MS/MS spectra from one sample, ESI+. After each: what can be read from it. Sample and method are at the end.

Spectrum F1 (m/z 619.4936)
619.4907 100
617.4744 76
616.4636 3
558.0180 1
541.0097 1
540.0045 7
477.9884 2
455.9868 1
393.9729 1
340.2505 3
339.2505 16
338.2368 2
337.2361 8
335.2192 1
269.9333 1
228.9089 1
Ion formula probably C36H68NaO6+. This ion alone may not settle the call. Retention 352 s.

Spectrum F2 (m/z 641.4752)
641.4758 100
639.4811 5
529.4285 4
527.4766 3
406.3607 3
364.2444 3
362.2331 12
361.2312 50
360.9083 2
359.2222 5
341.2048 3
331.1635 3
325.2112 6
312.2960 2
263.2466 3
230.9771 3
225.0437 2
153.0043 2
Ion formula probably C40H65O6+. This scan alone may not settle the call. Retention 358 s.

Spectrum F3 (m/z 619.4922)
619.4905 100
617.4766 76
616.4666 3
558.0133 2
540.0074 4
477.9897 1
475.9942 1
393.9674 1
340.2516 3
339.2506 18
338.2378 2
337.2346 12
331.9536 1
Ion formula probably C36H68NaO6+. This ion alone may not settle the call. Retention 352 s.

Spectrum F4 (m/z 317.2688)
299.2569 49 C18H35O3+ loss of H2O
281.2468 83 C18H33O2+ loss of 2 H2O
263.2356 100 C18H31O+ loss of 3 H2O
245.2281 86 C18H29+ loss of H8O4
193.1618 44
165.1244 32
161.1349 36
155.1405 63
151.1449 32
151.1111 35 C10H15O+
147.1158 32 C11H15+
141.1264 44 C9H17O+
137.0956 52 C9H13O+
111.1148 72
109.1004 34 C8H13+
97.1003 40 C7H13+
83.0854 40 C6H11+
81.0690 76 C6H9+
Ion formula probably C18H37O4+. Class: Fatty Acyls. Retention 358 s.

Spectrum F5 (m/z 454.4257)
454.4223 71 C28H56NO3+ (precursor)
452.3848 9
438.4150 12
437.4165 39
436.4171 100 C28H54NO2+ loss of H2O
435.3737 13
418.3763 10
417.3786 12
413.2674 12
408.4106 12
399.3739 10
270.3131 29 C18H40N+
268.2937 9
195.2094 7 C14H27+
184.1322 38 C10H18NO2+
166.1238 46 C10H16NO+
138.1242 9
135.0036 8
Ion formula probably C28H56NO3+. Retention 353 s.

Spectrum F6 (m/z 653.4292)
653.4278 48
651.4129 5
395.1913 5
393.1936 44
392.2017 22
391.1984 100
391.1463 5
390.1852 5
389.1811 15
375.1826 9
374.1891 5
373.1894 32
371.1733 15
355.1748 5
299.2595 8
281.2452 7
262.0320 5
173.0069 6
Ranked ion formulas (unconfirmed): C35H62N2O7P+, score 0.12. Retention 358 s.

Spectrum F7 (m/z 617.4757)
617.4756 100 C36H66NaO6+ (precursor)
615.4615 8
540.0030 1
340.2516 1
339.2503 4
338.2362 2
337.2350 9
335.2177 1 C18H32NaO4+
Likely formula C36H66O6 ([M+Na]+, ion C36H66NaO6+). Retention 347 s.

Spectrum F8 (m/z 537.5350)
537.5400 56 C34H69N2O2+ (precursor)
535.4214 5
519.4839 7
517.4648 8
497.2823 6
310.3163 7
301.3189 6 C18H41N2O+
300.3122 15
299.3023 29 C18H39N2O+
283.2821 39
282.2804 100 C18H36NO+
281.2923 32 C18H37N2+
247.0721 7
237.0929 5
227.0382 6
134.1072 6
121.1011 5 C9H13+
80.9457 5
Tentatively N-[2-(hexadecanoylamino)ethyl]hexadecanamide, CCCCCCCCCCCCCCCC(=O)NCCNC(=O)CCCCCCCCCCCCCCC or a related isomer (C34H68N2O2, [M+H]+). Class: Fatty Acyls. Retention 360 s.
Structure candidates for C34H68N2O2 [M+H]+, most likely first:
N-[2-(hexadecanoylamino)ethyl]hexadecanamide, CCCCCCCCCCCCCCCC(=O)NCCNC(=O)CCCCCCCCCCCCCCC (0.61)
none of these (0.39)

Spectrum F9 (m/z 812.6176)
812.6224 40 C46H87NO8P+ (precursor)
810.5991 9
809.5882 11
808.5827 13
750.5165 2
748.5904 2
648.5554 1
642.4610 2
641.3548 1
625.5247 2
549.5043 1
413.2598 2
361.2309 1
186.0769 3
185.0758 9
184.0721 100 C5H15NO4P+
146.9809 3
124.9990 2
Lipid PC 38:3 (C46H86NO8P, [M+H]+); chains and positions are not fixed. This scan alone may not settle the call. Retention 353 s.

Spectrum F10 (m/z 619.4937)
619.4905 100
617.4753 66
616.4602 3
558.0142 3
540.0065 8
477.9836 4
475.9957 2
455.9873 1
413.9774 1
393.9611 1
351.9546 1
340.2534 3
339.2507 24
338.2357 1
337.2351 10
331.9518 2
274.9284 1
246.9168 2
Ion formula probably C36H68NaO6+. This ion alone may not settle the call. Retention 353 s.

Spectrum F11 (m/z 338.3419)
338.3412 100 C22H44NO+ (precursor)
321.3156 25 C22H41O+ loss of NH3
303.3086 15
282.2800 5 C18H36NO+ loss of C4H8
268.2684 5
240.2331 6 C15H30NO+ loss of C7H14
198.1824 8
163.1471 9 C12H19+
153.1288 5 C10H17O+
128.1068 6 C7H14NO+
125.1318 5 C9H17+
125.0955 7 C8H13O+
121.0996 8 C9H13+
114.0929 9 C6H12NO+
111.1175 6 C8H15+
109.1008 8 C8H13+
97.1006 14 C7H13+
83.0843 8 C6H11+
A weak lead: FA 22:1 amide, C22H43NO, [M+H]+. Retention 354 s.

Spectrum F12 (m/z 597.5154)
580.5116 36
579.4981 67 C36H67O5+ loss of H2O
578.4870 22
577.4753 69
562.4938 42
561.4897 100 C36H65O4+ loss of 2 H2O
560.4797 22
559.4689 37
435.3424 32
405.3697 31 C27H49O2+
401.3387 26
299.2571 43 C18H35O3+
263.2379 39 C18H31O+
245.2229 23
203.1250 21
185.1161 30 C10H17O3+
125.0965 21 C8H13O+
123.1170 27 C9H15+
Likely formula C36H68O6 ([M+H]+, ion C36H69O6+). This scan alone may not settle the call. Retention 352 s.

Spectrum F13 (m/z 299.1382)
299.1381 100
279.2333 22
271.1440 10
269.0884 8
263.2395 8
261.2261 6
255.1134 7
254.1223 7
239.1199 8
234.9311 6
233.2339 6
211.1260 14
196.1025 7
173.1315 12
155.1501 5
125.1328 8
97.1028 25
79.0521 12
Ion formula probably C17H19N2O3+. This scan alone may not settle the call. Retention 348 s.

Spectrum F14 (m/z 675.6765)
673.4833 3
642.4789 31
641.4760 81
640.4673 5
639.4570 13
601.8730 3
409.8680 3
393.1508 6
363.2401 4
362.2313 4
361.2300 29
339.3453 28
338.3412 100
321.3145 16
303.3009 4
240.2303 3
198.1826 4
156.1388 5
Composition C44H87N2O2+; not identified further. Much of the strong signal is not assigned to this ion. Retention 357 s.

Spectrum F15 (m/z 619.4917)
619.4912 100 C36H68NaO6+ (precursor)
617.4734 10
616.4552 1
540.0045 1
477.9896 1
340.2546 4
339.2500 20
338.2391 1
337.2328 2 C18H34NaO4+
Ion formula probably C36H68NaO6+. This ion alone may not settle the call. Retention 358 s.

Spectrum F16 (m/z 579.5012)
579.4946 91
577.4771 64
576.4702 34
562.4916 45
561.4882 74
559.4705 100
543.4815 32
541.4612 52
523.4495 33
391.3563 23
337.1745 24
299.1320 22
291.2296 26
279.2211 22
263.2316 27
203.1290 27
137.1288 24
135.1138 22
Ion formula probably C36H67O5+. Retention 354 s.

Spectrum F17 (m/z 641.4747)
641.4731 100 C40H65O6+ (precursor)
639.6124 3
639.4606 13
639.3134 3
638.4691 6
538.2872 3
475.3786 3
431.2953 3
417.2168 3
362.2348 24
361.2331 78 C22H33O4+
360.2248 3
359.2127 4
343.2147 3
325.2129 7 C22H29O2+
207.0096 3
166.0154 3
141.1294 3
Ion formula probably C40H65O6+. This scan alone may not settle the call. Retention 359 s.

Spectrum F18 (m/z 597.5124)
580.5026 24
579.4954 47 C36H67O5+ loss of H2O
578.4875 17
577.4835 42
562.4943 40
561.4901 100 C36H65O4+ loss of 2 H2O
559.4720 28
435.3464 17
423.3849 19 C27H51O3+
419.3492 26
405.3661 26
391.3556 18 C26H47O2+
281.2452 37 C18H33O2+
279.2324 41 C18H31O2+
263.2347 28 C18H31O+
185.1161 26 C10H17O3+
125.0953 23 C8H13O+
111.1156 20 C8H15+
Likely formula C36H68O6 ([M+H]+, ion C36H69O6+). This scan alone may not settle the call. Retention 353 s.

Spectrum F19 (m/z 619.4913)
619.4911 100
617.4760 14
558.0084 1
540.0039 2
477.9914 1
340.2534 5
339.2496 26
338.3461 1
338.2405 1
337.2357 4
Ion formula probably C36H68NaO6+. This ion alone may not settle the call. Retention 357 s.

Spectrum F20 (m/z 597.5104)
580.4979 47
579.4962 100 C36H67O5+ loss of H2O
578.4858 30
577.4844 71
562.4874 29
561.4892 92 C36H65O4+ loss of 2 H2O
560.4720 32
559.4703 27
543.4803 15 C36H63O3+ loss of 3 H2O
405.3744 34 C27H49O2+
375.3606 17 C26H47O+
299.2564 38 C18H35O3+
281.2464 43 C18H33O2+
279.2319 31 C18H31O2+
263.2354 30 C18H31O+
245.2263 24 C18H29+
203.1266 18 C10H19O4+
185.1187 21 C10H17O3+
Ion formula probably C36H69O6+. Retention 353 s.

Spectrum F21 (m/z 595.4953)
593.4717 45
592.4641 61
579.4962 28
578.4899 24
577.4828 100 C36H65O5+ loss of H2O
562.4915 14
561.4878 30
560.4745 35
559.4736 72 C36H63O4+ loss of 2 H2O
435.3432 30 C27H47O4+
421.3670 15 C27H49O3+
405.3703 32 C27H49O2+
392.3557 14
391.3559 35 C26H47O2+
279.2324 37 C18H31O2+
277.2132 14 C18H29O2+
203.1269 14 C10H19O4+
185.1159 13 C10H17O3+
Ion formula probably C36H67O6+. Retention 347 s.

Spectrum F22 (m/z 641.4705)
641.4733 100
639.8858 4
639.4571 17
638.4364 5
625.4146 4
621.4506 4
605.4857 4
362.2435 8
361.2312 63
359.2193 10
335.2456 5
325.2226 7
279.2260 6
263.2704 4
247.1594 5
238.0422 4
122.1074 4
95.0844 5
Ion formula probably C40H65O6+. This scan alone may not settle the call. Retention 355 s.

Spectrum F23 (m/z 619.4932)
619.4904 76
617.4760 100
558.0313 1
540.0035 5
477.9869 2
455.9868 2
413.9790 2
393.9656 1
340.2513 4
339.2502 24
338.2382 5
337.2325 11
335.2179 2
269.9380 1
Ion formula probably C36H68NaO6+. This ion alone may not settle the call. Retention 351 s.

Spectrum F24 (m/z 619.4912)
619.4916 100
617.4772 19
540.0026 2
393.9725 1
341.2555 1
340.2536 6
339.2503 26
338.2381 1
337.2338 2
Ion formula probably C36H68NaO6+. This ion alone may not settle the call. Retention 356 s.

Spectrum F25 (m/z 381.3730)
363.3623 92 C25H47O+ loss of H2O
345.3524 100 C25H45+ loss of 2 H2O
279.2735 34
261.2573 44
223.2060 32 C15H27O+
209.1861 37
163.1471 48 C12H19+
153.1265 92 C10H17O+
149.1313 81 C11H17+
139.1126 44 C9H15O+
135.1142 43
125.0939 79
123.1152 38 C9H15+
115.0779 36
113.1334 36 C8H17+
97.1003 89 C7H13+
97.0633 36 C6H9O+
85.1026 45 C6H13+
A weak lead: FA 25:1, C25H48O2, [M+H]+. Retention 350 s.

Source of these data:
Organism or sample type: Homo sapiens
Instrument: maXis
Preparation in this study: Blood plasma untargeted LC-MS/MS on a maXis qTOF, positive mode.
Time: 030 min after dosing
Material: blood plasma
Treatment: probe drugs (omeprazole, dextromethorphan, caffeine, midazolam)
Method: LC-MS/MS positive mode maXis
Clinical group: after antibiotics
Title: INN - Drug Metabolism Blood
MassIVE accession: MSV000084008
